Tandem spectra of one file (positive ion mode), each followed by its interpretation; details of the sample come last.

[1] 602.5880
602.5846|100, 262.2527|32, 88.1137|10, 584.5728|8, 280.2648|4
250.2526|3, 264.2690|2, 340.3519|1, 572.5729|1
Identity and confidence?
Tentatively the lipid Cer 40:2;O2 (C40H77NO3, [M+H-H2O]+). Elutes at 8.1 min.

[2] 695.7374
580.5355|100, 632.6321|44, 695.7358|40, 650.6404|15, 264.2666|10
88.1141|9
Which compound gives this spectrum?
Likely inorganic or metal-containing ion. Elutes at 8.9 min.

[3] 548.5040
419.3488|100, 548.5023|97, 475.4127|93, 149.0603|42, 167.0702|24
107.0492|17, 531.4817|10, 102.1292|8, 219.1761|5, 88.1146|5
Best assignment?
Main product ions: 475.4127 C31H55O3+, 167.0702 C9H11O3+, 149.0603 C9H9O2+, 107.0492 C7H7O+. The ion is C35H66NO3+. Class: Fatty Acyls. Elutes at 10.8 min.

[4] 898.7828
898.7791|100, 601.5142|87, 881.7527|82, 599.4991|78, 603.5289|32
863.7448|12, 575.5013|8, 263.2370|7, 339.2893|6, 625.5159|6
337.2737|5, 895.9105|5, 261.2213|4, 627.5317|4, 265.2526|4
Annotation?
The ion is C57H104NO6+. Elutes at 10.2 min.

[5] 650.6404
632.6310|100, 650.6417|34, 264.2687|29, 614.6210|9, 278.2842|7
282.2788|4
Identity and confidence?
Peaks explained: 632.6310 C42H82NO2+, 614.6210 C42H80NO+, 264.2687 C18H34N+. Tentatively the lipid Cer 42:1;O2 (C42H83NO3, [M+H]+). Elutes at 8.8 min.

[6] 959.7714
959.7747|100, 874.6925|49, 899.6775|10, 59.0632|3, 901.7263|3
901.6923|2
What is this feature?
Tentative composition C61H103N2O6+. This ion alone may not settle the call. Elutes at 9.8 min.

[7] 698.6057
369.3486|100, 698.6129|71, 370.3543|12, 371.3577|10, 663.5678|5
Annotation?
The ion is C45H80NO4+. This scan alone may not settle the call. Elutes at 8.7 min.

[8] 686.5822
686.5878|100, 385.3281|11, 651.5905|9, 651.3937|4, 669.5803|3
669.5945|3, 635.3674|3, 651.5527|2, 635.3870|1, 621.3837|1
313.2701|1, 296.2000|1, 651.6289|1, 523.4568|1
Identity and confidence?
The ion is C42H81KNO3+. This ion alone may not settle the call. Elutes at 8.5 min.

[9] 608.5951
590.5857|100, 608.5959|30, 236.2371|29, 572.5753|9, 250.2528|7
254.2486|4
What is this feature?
Main product ions: 590.5857 C39H76NO2+, 572.5753 C39H74NO+, 250.2528 C17H32N+, 236.2371 C16H30N+. Tentatively the lipid Cer 39:1;O2 (C39H77NO3, [M+H]+). Elutes at 8.3 min.

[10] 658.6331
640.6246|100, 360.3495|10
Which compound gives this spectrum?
Tentative formulas, best first: C40H84NO5+ (76% of fragment height). The first would be C40H83NO5 as [M+H]+. If C40H84NO5+: fragments: 640.6246 C40H82NO4+, 360.3495 C21H46NO3+. Precursor loses H2O to 640.6246. Elutes at 9.3 min.

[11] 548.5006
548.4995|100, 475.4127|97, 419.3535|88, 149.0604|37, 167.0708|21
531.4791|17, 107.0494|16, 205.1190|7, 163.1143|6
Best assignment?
Likely Irganox 1076, CCCCCCCCCCCCCCCCCCOC(=O)CCc1cc(C(C)(C)C)c(O)c(C(C)(C)C)c1 or a close isomer (C35H62O3, [M+NH4]+). Class: Fatty Acyls. Elutes at 8.5 min.
Ranked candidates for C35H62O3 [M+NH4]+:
Irganox 1076, CCCCCCCCCCCCCCCCCCOC(=O)CCc1cc(C(C)(C)C)c(O)c(C(C)(C)C)c1, p=39%
octadecyl 3-(2,3-ditert-butyl-4-hydroxyphenyl)propanoate, CCCCCCCCCCCCCCCCCCOC(=O)CCc1ccc(O)c(C(C)(C)C)c1C(C)(C)C, p=3%
other, p=58%

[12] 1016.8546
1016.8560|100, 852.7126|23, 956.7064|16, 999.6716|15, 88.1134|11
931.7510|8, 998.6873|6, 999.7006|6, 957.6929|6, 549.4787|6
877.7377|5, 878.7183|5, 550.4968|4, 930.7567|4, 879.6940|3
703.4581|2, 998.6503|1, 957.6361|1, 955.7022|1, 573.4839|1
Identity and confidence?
Tentative composition C66H112NO6+. The selected precursor is its M+2 isotope peak. Elutes at 10.1 min.

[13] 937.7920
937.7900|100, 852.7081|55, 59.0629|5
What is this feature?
Tentative composition C59H105N2O6+. This ion alone may not settle the call. Elutes at 10.1 min.

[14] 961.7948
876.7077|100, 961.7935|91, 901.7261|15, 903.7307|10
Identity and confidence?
Tentative composition C61H105N2O6+. This ion alone may not settle the call. Elutes at 10.0 min.

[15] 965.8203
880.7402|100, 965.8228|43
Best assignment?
Tentative composition C61H109N2O6+. This ion alone may not settle the call. Elutes at 10.4 min.

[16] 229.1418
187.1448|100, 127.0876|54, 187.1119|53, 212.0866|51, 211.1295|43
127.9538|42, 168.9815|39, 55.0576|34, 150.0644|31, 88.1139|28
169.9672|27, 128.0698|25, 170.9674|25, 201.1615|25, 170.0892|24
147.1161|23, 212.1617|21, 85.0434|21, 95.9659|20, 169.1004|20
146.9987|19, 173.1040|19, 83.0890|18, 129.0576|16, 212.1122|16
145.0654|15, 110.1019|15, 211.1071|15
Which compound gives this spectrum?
Tentative composition C12H21O4+. This spectrum alone may not be enough to confirm it. Elutes at 8.6 min.

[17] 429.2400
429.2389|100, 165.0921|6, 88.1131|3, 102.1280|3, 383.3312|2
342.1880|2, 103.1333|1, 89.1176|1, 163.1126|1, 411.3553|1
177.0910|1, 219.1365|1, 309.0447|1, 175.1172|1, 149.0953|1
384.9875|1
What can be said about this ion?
By mass alone: 165.0921 C10H13O2+, 163.1126 C11H15O+, 102.1280 C6H16N+, 88.1131 C5H14N+. Elutes at 8.3 min.

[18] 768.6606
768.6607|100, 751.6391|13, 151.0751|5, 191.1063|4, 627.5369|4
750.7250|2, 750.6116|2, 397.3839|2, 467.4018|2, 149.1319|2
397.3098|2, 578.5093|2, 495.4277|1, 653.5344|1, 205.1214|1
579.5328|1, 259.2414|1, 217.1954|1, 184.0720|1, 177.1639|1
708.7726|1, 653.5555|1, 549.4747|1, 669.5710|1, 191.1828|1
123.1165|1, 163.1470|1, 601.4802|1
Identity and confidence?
Tentative composition C53H86NO2+. This scan alone may not settle the call. Elutes at 9.5 min.

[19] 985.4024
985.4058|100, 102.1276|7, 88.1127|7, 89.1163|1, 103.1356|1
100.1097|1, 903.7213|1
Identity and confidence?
By mass alone: 102.1276 C6H16N+, 88.1127 C5H14N+. Elutes at 10.4 min.

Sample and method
Sample origin: Homo sapiens
Sample metadata: treatment: rest; method: reversed-phase LC-MS, positive mode, QTOF; clinical group: scleroderma with PAH; material: plasma
Study: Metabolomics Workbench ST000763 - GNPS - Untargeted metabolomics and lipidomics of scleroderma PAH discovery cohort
